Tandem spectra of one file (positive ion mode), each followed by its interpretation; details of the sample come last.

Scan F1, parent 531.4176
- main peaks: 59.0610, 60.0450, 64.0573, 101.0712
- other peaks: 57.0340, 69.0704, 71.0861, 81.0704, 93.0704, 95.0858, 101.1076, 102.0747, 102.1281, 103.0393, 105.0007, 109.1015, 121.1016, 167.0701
Low-mass fragments fit 102.1281 C6H16N+, 101.0712 C4H9N2O+, 60.0450 C2H6NO+, 59.0610 C2H7N2+. Retention time: 9.1 min.

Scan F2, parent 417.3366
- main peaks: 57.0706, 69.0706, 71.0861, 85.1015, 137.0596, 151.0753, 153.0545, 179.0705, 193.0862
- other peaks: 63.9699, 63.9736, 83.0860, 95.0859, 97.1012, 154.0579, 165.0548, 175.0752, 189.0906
Low-mass fragments fit 97.1012 C7H13+, 95.0859 C7H11+, 85.1015 C6H13+, 83.0860 C6H11+, 71.0861 C5H11+, 69.0706 C5H9+, 57.0706 C4H9+. Retention time: 9.1 min.

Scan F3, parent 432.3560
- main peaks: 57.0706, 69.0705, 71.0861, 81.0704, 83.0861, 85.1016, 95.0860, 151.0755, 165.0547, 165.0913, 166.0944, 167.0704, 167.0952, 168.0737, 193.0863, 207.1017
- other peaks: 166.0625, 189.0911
Best ion formula, uncertain: C28H47O3+. The selected precursor is its M+1 isotope peak. (p = 0.57). Retention time: 9.2 min.

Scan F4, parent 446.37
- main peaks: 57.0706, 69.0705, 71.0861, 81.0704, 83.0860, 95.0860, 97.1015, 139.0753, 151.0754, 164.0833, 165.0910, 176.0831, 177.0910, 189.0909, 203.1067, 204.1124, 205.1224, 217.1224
Low-mass fragments fit 97.1015 C7H13+, 95.0860 C7H11+, 83.0860 C6H11+, 81.0704 C6H9+, 71.0861 C5H11+, 69.0705 C5H9+, 57.0706 C4H9+. Retention time: 9.2 min.

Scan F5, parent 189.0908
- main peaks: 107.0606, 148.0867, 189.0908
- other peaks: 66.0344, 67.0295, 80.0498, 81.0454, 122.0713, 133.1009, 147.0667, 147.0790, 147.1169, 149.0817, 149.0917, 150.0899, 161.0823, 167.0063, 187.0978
Low-mass fragments fit 148.0867 C8H10N3+, 122.0713 C6H8N3+, 81.0454 C4H5N2+, 80.0498 C5H6N+, 67.0295 C3H3N2+, 66.0344 C4H4N+. Retention time: 9.2 min.

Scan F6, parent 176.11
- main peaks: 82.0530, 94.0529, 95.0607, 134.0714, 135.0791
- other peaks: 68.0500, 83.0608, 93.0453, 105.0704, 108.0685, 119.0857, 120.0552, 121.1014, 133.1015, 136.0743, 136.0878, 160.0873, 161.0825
No annotation. Retention time: 9.2 min.

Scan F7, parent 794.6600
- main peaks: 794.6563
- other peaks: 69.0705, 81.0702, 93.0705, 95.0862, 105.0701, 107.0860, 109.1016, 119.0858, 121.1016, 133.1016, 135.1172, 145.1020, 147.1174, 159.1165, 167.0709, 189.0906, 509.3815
Low-mass fragments fit 167.0709 C9H11O3+, 159.1165 C12H15+, 147.1174 C11H15+, 145.1020 C11H13+, 119.0858 C9H11+, 109.1016 C8H13+, 107.0860 C8H11+, 105.0701 C8H9+, 95.0862 C7H11+, 93.0705 C7H9+, 81.0702 C6H9+, 69.0705 C5H9+. Retention time: 9.2 min.

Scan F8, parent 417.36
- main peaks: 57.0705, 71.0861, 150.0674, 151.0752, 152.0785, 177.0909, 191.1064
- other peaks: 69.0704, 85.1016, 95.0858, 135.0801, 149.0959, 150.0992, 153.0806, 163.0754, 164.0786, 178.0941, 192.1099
Low-mass fragments fit 85.1016 C6H13+, 71.0861 C5H11+, 69.0704 C5H9+, 57.0705 C4H9+. Retention time: 9.3 min.

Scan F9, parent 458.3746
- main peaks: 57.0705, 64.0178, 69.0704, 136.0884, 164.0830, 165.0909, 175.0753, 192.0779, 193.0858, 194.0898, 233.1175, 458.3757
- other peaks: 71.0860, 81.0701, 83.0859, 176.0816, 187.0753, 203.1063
Low-mass fragments fit 83.0859 C6H11+, 81.0701 C6H9+, 71.0860 C5H11+, 69.0704 C5H9+, 64.0178 C4H2N+, 57.0705 C4H9+. Retention time: 9.3 min.

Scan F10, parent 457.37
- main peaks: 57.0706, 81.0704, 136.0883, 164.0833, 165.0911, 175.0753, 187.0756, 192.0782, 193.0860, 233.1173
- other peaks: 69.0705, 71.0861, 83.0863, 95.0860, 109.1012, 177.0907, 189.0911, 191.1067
Low-mass fragments fit 109.1012 C8H13+, 95.0860 C7H11+, 83.0863 C6H11+, 81.0704 C6H9+, 71.0861 C5H11+, 69.0705 C5H9+, 57.0706 C4H9+. Retention time: 9.3 min.

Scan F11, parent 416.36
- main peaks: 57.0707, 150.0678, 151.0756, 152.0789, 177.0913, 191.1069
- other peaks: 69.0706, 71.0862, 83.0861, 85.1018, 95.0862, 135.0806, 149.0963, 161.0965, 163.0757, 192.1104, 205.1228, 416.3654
Low-mass fragments fit 149.0963 C10H13O+, 71.0862 C5H11+. Retention time: 9.3 min.

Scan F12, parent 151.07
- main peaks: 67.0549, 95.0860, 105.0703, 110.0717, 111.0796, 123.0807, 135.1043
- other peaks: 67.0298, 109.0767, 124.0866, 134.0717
No confident match or formula. Retention time: 9.3 min.

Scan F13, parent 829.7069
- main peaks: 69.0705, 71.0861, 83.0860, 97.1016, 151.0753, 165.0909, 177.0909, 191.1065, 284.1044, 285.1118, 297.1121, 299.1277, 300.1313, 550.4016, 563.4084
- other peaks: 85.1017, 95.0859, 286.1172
Low-mass fragments fit 97.1016 C7H13+, 95.0859 C7H11+, 85.1017 C6H13+, 83.0860 C6H11+, 71.0861 C5H11+, 69.0705 C5H9+. Retention time: 9.3 min.

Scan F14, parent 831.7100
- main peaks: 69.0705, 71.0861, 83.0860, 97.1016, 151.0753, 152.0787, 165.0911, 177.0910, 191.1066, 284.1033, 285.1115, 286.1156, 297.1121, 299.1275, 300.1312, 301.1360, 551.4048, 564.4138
Best ion formula, uncertain: C56H93O4+. The selected precursor is its M+2 isotope peak. (p = 0.50). Retention time: 9.3 min.

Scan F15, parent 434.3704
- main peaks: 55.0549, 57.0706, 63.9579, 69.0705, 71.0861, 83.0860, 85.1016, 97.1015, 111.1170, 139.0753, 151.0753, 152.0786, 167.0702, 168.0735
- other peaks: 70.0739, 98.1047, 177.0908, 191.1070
Low-mass fragments fit 111.1170 C8H15+, 97.1015 C7H13+, 85.1016 C6H13+, 83.0860 C6H11+, 71.0861 C5H11+, 69.0705 C5H9+, 57.0706 C4H9+, 55.0549 C4H7+. Retention time: 9.3 min.

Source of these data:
Organism or sample type: Euphorbiaceae
Acquired on: Q-Exactive Plus
Study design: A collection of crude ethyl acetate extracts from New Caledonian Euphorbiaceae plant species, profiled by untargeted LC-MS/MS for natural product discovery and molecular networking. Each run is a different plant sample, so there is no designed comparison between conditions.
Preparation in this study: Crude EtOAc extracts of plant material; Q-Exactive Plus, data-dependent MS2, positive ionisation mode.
Extract: ethyl acetate
Method: Q-Exactive Plus, ddMS2, positive mode
Setting: New Caledonia
Material: plant crude extract
Title: New Caledonian Euphorbiaceae part1
